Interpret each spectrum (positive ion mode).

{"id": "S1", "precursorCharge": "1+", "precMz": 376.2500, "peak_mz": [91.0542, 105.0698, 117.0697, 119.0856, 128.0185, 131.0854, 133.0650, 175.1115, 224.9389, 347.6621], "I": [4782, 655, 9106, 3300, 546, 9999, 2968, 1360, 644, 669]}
Fragments with one fitting formula: 131.0854 C10H11+, 119.0856 C9H11+, 117.0697 C9H9+, 105.0698 C8H9+, 91.0542 C7H7+. Formula candidates: C19H38NO4S+ (score 0.44, explains 85%); C22H34NO4+ (score 0.19, explains 85%). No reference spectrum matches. RT 4.3 min.

{"id": "S2", "precursorCharge": "1+", "precMz": 237.1500, "peak_mz": [57.0704, 81.0700, 83.0857, 91.0542, 93.0696, 95.0856, 105.0334, 107.0857, 109.0647, 109.1012, 121.1009, 131.0855, 133.1009, 137.0960, 163.0755, 172.9529, 172.9774, 173.1321, 177.1272, 191.1430, 219.1380, 237.1484], "I": [2053, 2052, 680, 1049, 825, 1219, 1209, 698, 1276, 787, 737, 1067, 950, 773, 909, 840, 684, 945, 688, 9999, 3432, 2756], "ann": ["C4H9+", "C6H9+", "C6H11+", "C7H7+", "C7H9+", "C7H11+", "C7H5O+", "C8H11+", "C7H9O+", "C8H13+", "C9H13+", "C10H11+", "C10H13+", "C9H13O+", "C10H11O2+ (loss of C4H10O)", "", "", "C13H17+ (loss of CH2O2 + H2O)", "C12H17O+ (loss of C2H4O2)", "C13H19O+ (loss of CH2O2)", "C14H19O2+ (loss of H2O)", "C14H21O3+ (precursor)"]}
Ion C14H21O3+, likely [M+H]+ of C14H20O3; structure open. RT 4.3 min.

{"id": "S3", "precursorCharge": "1+", "precMz": 227.1630, "peak_mz": [69.0702, 81.0700, 83.0857, 84.9598, 90.9767, 95.0855, 97.1012, 102.9701, 107.0854, 109.1013, 117.0698, 121.1010, 123.0803, 125.0962, 144.9921, 151.1119, 155.0702, 162.0075, 163.0023, 163.1116, 181.0494, 209.1538], "I": [2287, 2473, 2147, 7153, 3642, 3205, 2179, 2416, 2413, 5131, 2103, 2418, 2773, 3574, 3440, 2295, 2668, 6108, 9999, 3015, 2434, 2176], "ann": ["C5H9+", "C6H9+", "C6H11+", "", "", "C7H11+", "C7H13+", "", "C8H11+", "C8H13+", "C9H9+", "C9H13+", "C8H11O+", "C8H13O+", "", "C10H15O+ (loss of C3H8O2)", "C8H11O3+ (loss of C5H12)", "", "", "C11H15O+ (loss of C2H8O2)", "", "C13H21O2+ (loss of H2O)"]}
Ion C13H23O3+, likely [M+H]+ of C13H22O3; structure open. A better scan would help confirm this. RT 4.3 min.

{"id": "S4", "precursorCharge": "1+", "precMz": 313.1800, "peak_mz": [57.0704, 67.0546, 69.0702, 81.0701, 83.0856, 84.9599, 91.0543, 93.0698, 95.0855, 105.0337, 109.1016, 119.0855, 121.1013, 131.0853, 133.0647, 165.0915, 192.9112, 210.9221, 220.9053, 238.9160, 248.9005, 266.9106], "I": [2583, 788, 921, 2500, 1204, 3557, 6254, 908, 1108, 3657, 1000, 3032, 989, 4072, 9999, 1372, 2123, 787, 1241, 1202, 5761, 3364], "ann": ["C4H9+", "C5H7+", "C5H9+", "C6H9+", "C6H11+", "", "C7H7+", "C7H9+", "C7H11+", "C7H5O+", "C8H13+", "C9H11+", "C9H13+", "C10H11+", "C9H9O+", "C10H13O2+", "", "", "", "", "", ""]}
Ion C20H25O3+, likely [M+H]+ of C20H24O3; structure open. RT 4.3 min.

{"id": "S5", "precursorCharge": "1+", "precMz": 279.1577, "peak_mz": [55.0549, 57.0704, 67.0545, 69.0702, 71.0863, 79.0545, 80.9480, 81.0701, 95.0856, 105.0332, 109.0645, 109.1010, 117.0698, 121.1011, 123.0808, 135.1174, 145.1014, 149.0237, 219.0573, 257.7249, 261.2208, 279.1580], "I": [877, 1711, 3737, 1286, 826, 923, 3492, 5207, 4705, 905, 929, 812, 1109, 2770, 1103, 940, 830, 9999, 3685, 828, 864, 1422], "ann": ["C4H7+", "C4H9+", "C5H7+", "C5H9+", "C5H11+", "C6H7+", "", "C6H9+", "C7H11+", "C7H5O+", "C7H9O+", "C8H13+", "C9H9+", "C9H13+", "C8H11O+", "C10H15+", "C11H13+", "C8H5O3+", "", "", "", "C16H23O4+ (precursor)"]}
Ion C16H23O4+, likely [M+H]+ of C16H22O4; structure open. Class: Benzene and substituted derivatives. RT 4.3 min.
Possible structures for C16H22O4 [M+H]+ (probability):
- Dibutyl phthalate, CCCCOC(=O)c1ccccc1C(=O)OCCCC, p=30%
- Diisobutyl phthalate, CC(C)COC(=O)c1ccccc1C(=O)OCC(C)C, p=6%
- not listed, p=64%

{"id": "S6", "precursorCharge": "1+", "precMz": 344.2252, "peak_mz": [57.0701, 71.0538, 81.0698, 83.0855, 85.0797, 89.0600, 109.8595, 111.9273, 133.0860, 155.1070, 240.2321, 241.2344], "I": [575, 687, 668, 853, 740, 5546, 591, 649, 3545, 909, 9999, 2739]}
Best ion formula, uncertain: C14H34NO8+. A better scan would help confirm this. Some main peaks are unassigned, so the spectrum may be mixed. RT 4.3 min.

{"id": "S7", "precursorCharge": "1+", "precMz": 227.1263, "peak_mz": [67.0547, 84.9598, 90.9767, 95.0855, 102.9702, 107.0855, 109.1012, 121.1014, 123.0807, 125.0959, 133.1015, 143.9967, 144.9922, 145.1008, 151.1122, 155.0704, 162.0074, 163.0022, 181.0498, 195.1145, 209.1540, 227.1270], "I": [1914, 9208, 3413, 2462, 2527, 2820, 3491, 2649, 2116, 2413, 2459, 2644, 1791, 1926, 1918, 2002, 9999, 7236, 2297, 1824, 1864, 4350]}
Best ion formula, uncertain: C12H19O4+. A better scan would help confirm this. Some main peaks are unassigned, so the spectrum may be mixed. RT 4.4 min.

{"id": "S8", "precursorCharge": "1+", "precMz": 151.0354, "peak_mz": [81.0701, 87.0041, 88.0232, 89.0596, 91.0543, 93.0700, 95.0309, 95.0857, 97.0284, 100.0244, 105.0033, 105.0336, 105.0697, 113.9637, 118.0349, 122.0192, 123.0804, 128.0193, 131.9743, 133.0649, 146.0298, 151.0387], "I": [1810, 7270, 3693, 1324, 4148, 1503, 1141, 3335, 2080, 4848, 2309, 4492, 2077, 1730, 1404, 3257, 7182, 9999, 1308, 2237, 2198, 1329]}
Formula: undetermined. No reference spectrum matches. RT 4.4 min.

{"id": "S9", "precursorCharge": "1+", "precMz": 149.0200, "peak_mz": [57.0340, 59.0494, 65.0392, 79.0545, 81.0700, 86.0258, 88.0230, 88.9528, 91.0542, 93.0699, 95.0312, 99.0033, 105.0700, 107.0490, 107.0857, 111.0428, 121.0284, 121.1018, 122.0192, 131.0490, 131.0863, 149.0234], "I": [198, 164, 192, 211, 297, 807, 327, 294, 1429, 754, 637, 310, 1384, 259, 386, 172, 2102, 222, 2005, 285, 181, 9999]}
Fragments with one fitting formula: 65.0392 C5H5+, 57.0340 C3H5O+. Formula: undetermined. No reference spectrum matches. RT 4.4 min.

{"id": "S10", "precursorCharge": "1+", "precMz": 197.1165, "peak_mz": [69.0702, 73.0288, 91.0543, 93.0701, 95.0854, 107.0854, 109.0646, 113.9636, 121.1012, 125.0598, 131.9743, 133.1013, 135.1164, 137.0594, 137.0958, 151.0391, 151.0753, 156.1020, 161.0962, 179.0705, 179.1063, 197.1151], "I": [1232, 2529, 1282, 2573, 1687, 757, 768, 4321, 1200, 3166, 3361, 2005, 2296, 1196, 1534, 9999, 1230, 1726, 1581, 3916, 3457, 2239], "ann": ["C5H9+", "C3H5O2+", "C7H7+", "C7H9+", "C7H11+", "C8H11+ (loss of C3H6O3)", "C7H9O+ (loss of C4H8O2)", "", "C9H13+ (loss of C2H4O3)", "C7H9O2+ (loss of C4H8O)", "", "C10H13+ (loss of CH2O2 + H2O)", "C10H15+ (loss of CH2O3)", "C8H9O2+ (loss of C3H8O)", "C9H13O+ (loss of C2H4O2)", "", "C9H11O2+ (loss of C2H6O)", "", "C11H13O+ (loss of 2 H2O)", "", "C11H15O2+ (loss of H2O)", "C11H17O3+ (precursor)"]}
Best ion formula, uncertain: C11H17O3+. RT 4.4 min.
Possible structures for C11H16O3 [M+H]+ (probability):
- Loliolide, CC1(C)CC(O)CC2(C)OC(=O)C=C12, p=11%
- not listed, p=89%

{"id": "S11", "precursorCharge": "1+", "precMz": 279.2309, "peak_mz": [57.0704, 67.0545, 69.0703, 71.0860, 80.9481, 81.0700, 85.1014, 91.0542, 93.0700, 95.0855, 107.0853, 109.1015, 113.0960, 121.1012, 123.1167, 127.1113, 133.1012, 135.1167, 149.0237, 149.1322, 219.0570, 279.2303], "I": [3506, 4628, 2785, 1118, 2350, 9906, 1368, 1244, 2328, 8295, 3059, 4421, 2654, 2614, 1182, 1084, 954, 1394, 9999, 1131, 2441, 5366], "ann": ["C4H9+", "C5H7+", "C5H9+", "C5H11+", "", "C6H9+", "C6H13+", "C7H7+", "C7H9+", "C7H11+", "C8H11+", "C8H13+", "C7H13O+", "C9H13+", "C9H15+", "C8H15O+", "C10H13+", "C10H15+", "", "C11H17+", "", "C18H31O2+ (precursor)"]}
Composition C18H31O2+; not identified further. Class: Fatty Acyls. RT 4.4 min.

{"id": "S12", "precursorCharge": "1+", "precMz": 223.0964, "peak_mz": [58.0656, 113.9638, 119.0492, 131.9743, 141.9587, 149.0234, 150.0273, 155.9748, 156.9825, 159.9694, 176.9809, 177.0545, 177.9567, 178.1223, 199.9972, 200.9721], "I": [725, 1998, 660, 580, 1246, 9999, 368, 904, 350, 2025, 820, 1910, 817, 507, 695, 834], "ann": ["", "", "C8H7O+", "", "", "C8H5O3+ (loss of C4H10O)", "", "", "", "", "", "C10H9O3+ (loss of C2H6O)", "", "", "", ""]}
[M+H]+ of C12H14O4; probably Diethyl phthalate, CCOC(=O)c1ccccc1C(=O)OCC or a near isomer. Class: Benzene and substituted derivatives. RT 4.4 min.
Possible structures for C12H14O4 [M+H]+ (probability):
- Diethyl phthalate, CCOC(=O)c1ccccc1C(=O)OCC, p=46%
- not listed, p=54%

{"id": "S13", "precursorCharge": "1+", "precMz": 585.3400, "peak_mz": [81.0701, 84.0808, 102.0916, 123.1169, 140.0681, 159.0652, 170.8270, 202.1076, 216.1233, 324.2178, 371.2173, 585.3350], "I": [2162, 779, 695, 5434, 951, 2815, 495, 2469, 9999, 1535, 3423, 942], "ann": ["C6H9+", "C5H10N+", "C5H12NO+", "C9H15+", "", "C7H11O4+", "", "C9H16NO4+", "C10H18NO4+", "C18H30NO4+", "C18H31N2O6+", "C29H49N2O10+ (precursor)"]}
Best ion formula, uncertain: C29H49N2O10+. RT 4.4 min.

{"id": "S14", "precursorCharge": "1+", "precMz": 333.2634, "peak_mz": [57.0704, 67.0546, 69.0701, 81.0700, 85.0648, 85.1012, 93.0697, 95.0856, 107.0855, 109.1013, 113.0962, 121.1011, 123.1166, 127.1118, 133.1009, 135.1170, 139.1118, 147.1165, 165.1274, 187.1330, 261.2236, 279.2317], "I": [3955, 3794, 2123, 6982, 1433, 2727, 1774, 5180, 1583, 4299, 2790, 2834, 2182, 2250, 2118, 2456, 1401, 1289, 1266, 1925, 1636, 9999], "ann": ["C4H9+", "C5H7+", "C5H9+", "C6H9+", "C5H9O+", "C6H13+", "C7H9+", "C7H11+", "C8H11+", "C8H13+", "C7H13O+", "C9H13+", "C9H15+", "C8H15O+", "C10H13+", "C10H15+", "C9H15O+", "C11H15+", "C11H17O+", "C10H19O3+", "", "C18H31O2+ (loss of 3 H2O)"]}
Ion C18H37O5+, likely [M+H]+ of C18H36O5; structure open. Class: Fatty Acyls. RT 4.4 min.
Possible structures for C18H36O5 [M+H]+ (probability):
- 9,11,12-trihydroxyoctadecanoic acid, CCCCCCC(O)C(O)CC(O)CCCCCCCC(=O)O, p=9%
- 10,11,12-trihydroxyoctadecanoic acid, CCCCCCC(O)C(O)C(O)CCCCCCCCC(=O)O, p=6%
- 9,10,12-trihydroxyoctadecanoic acid, CCCCCCC(O)CC(O)C(O)CCCCCCCC(=O)O, p=5%
- not listed, p=80%

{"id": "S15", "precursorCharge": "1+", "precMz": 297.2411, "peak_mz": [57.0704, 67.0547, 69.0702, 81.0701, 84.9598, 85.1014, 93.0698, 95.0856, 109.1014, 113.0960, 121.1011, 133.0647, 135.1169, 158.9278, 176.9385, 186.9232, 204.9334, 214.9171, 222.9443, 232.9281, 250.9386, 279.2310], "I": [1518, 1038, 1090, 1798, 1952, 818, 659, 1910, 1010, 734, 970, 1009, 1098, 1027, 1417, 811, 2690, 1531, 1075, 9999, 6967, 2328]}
Composition C18H33O3+; not identified further. Some main peaks are unassigned, so the spectrum may be mixed. RT 4.4 min.

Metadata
Acquired on: Q Exactive
Method: C18 positive ESI, Q Exactive
Run type: blank
Dataset: Amerindians UrbanizationGradient
